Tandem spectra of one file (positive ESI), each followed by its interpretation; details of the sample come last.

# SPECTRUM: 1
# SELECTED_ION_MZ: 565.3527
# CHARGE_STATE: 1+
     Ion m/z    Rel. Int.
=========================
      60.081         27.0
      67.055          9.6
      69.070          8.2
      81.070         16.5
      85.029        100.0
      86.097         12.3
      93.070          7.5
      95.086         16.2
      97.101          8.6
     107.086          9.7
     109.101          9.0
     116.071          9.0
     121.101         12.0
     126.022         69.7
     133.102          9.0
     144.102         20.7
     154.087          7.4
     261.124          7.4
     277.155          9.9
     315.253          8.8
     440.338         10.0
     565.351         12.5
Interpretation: Likely formula C27H52N2O8S ([M+H]+, ion C27H53N2O8S+). Likely class: Fatty Acyls. This scan alone may not settle the call. RT 238 s.
Possible structures for C27H52N2O8S [M+H]+ (probability): C[N+](C)(C)CC(CC(=O)[O-])OC(=O)CCCCCCCCCCCCCCCCC(=O)NCCS(=O)(=O)O (in silico), p=0.17 | not listed, p=0.83
Fragment ions: m/z 60.081 C3H10N+ | m/z 67.055 C5H7+ | m/z 69.070 C5H9+ | m/z 81.070 C6H9+ | m/z 85.029 C4H5O2+ | m/z 86.097 C5H12N+ | m/z 93.070 C7H9+ | m/z 95.086 C7H11+ | m/z 97.101 C7H13+ | m/z 107.086 C8H11+ | m/z 109.101 C8H13+ | m/z 116.071 C5H10NO2+ | m/z 121.101 C9H13+ | m/z 126.022 C2H8NO3S+ | m/z 133.102 C10H13+ | m/z 144.102 C7H14NO2+ | m/z 154.087 C8H12NO2+ | m/z 261.124 C14H17N2O3+ | m/z 277.155 C15H21N2O3+ | m/z 315.253 C18H35O4+ | m/z 440.338 C25H46NO5+ | m/z 565.351 C27H53N2O8S+ precursor

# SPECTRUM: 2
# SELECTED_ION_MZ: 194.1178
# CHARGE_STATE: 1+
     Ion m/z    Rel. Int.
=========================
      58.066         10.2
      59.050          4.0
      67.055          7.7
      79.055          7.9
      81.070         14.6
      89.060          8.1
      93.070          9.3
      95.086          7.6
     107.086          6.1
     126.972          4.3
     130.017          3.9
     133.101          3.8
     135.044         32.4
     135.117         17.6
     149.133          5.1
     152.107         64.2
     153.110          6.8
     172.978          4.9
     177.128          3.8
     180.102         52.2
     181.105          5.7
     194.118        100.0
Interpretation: Tentative composition C11H16NO2+. RT 239 s.
Fragment ions: m/z 58.066 C3H8N+ | m/z 59.050 C3H7O+ | m/z 67.055 C5H7+ | m/z 79.055 C6H7+ | m/z 81.070 C6H9+ | m/z 93.070 C7H9+ | m/z 95.086 C7H11+ | m/z 107.086 C8H11+ | m/z 133.101 C10H13+ | m/z 135.044 C8H7O2+ | m/z 135.117 C10H15+ | m/z 152.107 C9H14NO+ | m/z 180.102 C10H14NO2+ | m/z 194.118 C11H16NO2+ precursor

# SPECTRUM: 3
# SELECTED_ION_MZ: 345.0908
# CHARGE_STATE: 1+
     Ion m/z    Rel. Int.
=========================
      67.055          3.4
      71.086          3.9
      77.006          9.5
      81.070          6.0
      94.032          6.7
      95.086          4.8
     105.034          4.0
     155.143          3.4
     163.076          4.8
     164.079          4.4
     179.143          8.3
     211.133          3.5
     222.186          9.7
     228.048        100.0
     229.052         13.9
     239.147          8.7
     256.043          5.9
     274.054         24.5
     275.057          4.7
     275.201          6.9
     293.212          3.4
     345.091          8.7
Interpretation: Candidate ion formulas, none certain: C17H17N2O4S+ (61% of fragment height). The first would be C17H16N2O4S as [M+H]+. If C17H17N2O4S+: assigned ions: 274.054 C14H12NO3S+, 256.043 C14H10NO2S+, 228.048 C13H10NOS+, 163.076 C10H11O2+, 95.086 C7H11+, 94.032 C2H8NOS+, 81.070 C6H9+, 77.006 C2H5OS+. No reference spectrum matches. RT 239 s.

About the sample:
Organism: Mus musculus
Acquired on: Q Exactive
Preparation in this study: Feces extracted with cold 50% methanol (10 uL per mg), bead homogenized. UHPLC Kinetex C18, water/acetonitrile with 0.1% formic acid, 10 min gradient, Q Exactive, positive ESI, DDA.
Method: C18 positive mode DDA Q Exactive
Material: feces
Data set: Maternal Infant Mouse Antibiotics
Keywords: antibiotics, milk
Accession: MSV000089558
